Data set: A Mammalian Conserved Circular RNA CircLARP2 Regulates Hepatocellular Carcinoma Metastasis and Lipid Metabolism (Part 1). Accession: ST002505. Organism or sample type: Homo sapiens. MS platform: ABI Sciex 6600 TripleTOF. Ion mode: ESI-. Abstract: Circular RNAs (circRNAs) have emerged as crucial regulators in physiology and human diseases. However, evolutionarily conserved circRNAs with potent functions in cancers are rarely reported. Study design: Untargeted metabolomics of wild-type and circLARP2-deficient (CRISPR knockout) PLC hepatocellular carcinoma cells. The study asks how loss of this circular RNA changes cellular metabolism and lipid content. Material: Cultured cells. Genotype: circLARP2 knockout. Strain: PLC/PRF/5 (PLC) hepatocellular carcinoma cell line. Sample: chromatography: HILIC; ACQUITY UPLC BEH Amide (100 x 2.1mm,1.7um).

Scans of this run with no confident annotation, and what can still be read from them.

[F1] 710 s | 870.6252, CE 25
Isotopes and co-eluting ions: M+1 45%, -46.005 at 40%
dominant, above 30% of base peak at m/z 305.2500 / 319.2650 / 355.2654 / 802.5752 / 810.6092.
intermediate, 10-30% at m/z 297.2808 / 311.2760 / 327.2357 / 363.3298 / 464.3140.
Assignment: Ion formula probably C48H89NO10P-. Class: Glycerophospholipids. This ion alone may not settle the call. Estimated probability 0.87.
Peak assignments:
- 297.2808 = C19H37O2-
- 305.2500 = C20H33O2-
- 311.2760 = C23H35-
- 319.2650 = C21H35O2-
- 355.2654 = C24H35O2-
- 802.5752 = C44H83O10P-•

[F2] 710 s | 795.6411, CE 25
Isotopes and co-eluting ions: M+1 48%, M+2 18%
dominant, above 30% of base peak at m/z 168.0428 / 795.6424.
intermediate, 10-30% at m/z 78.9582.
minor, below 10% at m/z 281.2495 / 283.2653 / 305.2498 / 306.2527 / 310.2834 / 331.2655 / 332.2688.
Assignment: Likely the lipid SM 41:3;O2 (C46H89N2O6P, [M-H]-). Estimated probability 0.85.
Peak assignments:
- 168.0428 = C4H11NO4P-
- 283.2653 = C18H35O2-
- 305.2498 = C20H33O2-
- 331.2655 = C22H35O2-
- 795.6424 = C46H88N2O6P- precursor

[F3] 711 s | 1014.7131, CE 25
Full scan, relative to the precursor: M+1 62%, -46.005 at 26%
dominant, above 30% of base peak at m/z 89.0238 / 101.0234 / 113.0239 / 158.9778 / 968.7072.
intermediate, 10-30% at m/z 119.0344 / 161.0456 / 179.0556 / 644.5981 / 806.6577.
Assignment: Ion formula probably C55H100NO15-. Estimated probability 0.75.
Peak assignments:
- 89.0238 = C3H5O3-
- 113.0239 = C5H5O3-
- 119.0344 = C4H7O4-
- 158.9778 = CH3O9-
- 161.0456 = C6H9O5-
- 968.7072 = C54H98NO13- loss of CH2O2

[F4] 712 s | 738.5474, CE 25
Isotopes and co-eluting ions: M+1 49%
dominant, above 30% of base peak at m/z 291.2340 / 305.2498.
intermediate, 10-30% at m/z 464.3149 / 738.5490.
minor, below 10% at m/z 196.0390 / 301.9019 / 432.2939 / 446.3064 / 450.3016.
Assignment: Likely formula C42H78NO7P ([M-H]-, ion C42H77NO7P-). Class: Glycerophospholipids. Estimated probability 0.96.
Peak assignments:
- 196.0390 = C5H11NO5P-
- 291.2340 = C19H31O2-
- 305.2498 = C20H33O2-
- 446.3064 = C23H45NO5P-
- 450.3016 = C22H45NO6P-
- 464.3149 = C23H47NO6P-
- 738.5490 = C42H77NO7P- precursor

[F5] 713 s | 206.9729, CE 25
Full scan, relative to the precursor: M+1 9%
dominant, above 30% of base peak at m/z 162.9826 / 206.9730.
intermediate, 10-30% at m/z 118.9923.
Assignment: Likely inorganic or metal-containing ion. This scan alone may not settle the call. Estimated probability 0.78.

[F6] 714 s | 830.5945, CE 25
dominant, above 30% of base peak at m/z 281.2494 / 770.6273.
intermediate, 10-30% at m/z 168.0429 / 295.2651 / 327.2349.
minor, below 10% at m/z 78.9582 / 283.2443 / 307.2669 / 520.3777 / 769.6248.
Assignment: Ion formula probably C45H85NO10P-. This scan alone may not settle the call. Estimated probability 0.73. The spectrum may be mixed.
Peak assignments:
- 168.0429 = C4H11NO4P-
- 281.2494 = C18H33O2-
- 283.2443 = C21H31-
- 295.2651 = C19H35O2-
- 327.2349 = C22H31O2-

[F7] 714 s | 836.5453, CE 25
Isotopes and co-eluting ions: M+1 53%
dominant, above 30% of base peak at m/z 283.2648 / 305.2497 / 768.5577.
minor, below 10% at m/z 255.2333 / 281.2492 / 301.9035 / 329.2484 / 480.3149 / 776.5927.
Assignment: Likely the lipid PE 38:3 (C43H80NO8P, [M-H+HCOONa]-). This ion alone may not settle the call. Estimated probability 0.90.
Peak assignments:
- 255.2333 = C16H31O2-
- 281.2492 = C18H33O2-
- 283.2648 = C18H35O2-
- 305.2497 = C20H33O2-
- 768.5577 = C43H79NO8P- loss of CHNaO2

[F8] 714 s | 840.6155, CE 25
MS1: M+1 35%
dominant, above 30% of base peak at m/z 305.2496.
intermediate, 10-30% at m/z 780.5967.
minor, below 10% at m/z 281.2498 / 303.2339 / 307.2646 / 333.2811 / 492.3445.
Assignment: Tentatively the lipid PC O-38:4 (C46H86NO7P, [M+HCOO]-). Estimated probability 0.51.
Peak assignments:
- 281.2498 = C18H33O2-
- 303.2339 = C20H31O2-
- 305.2496 = C20H33O2-
- 333.2811 = C22H37O2-
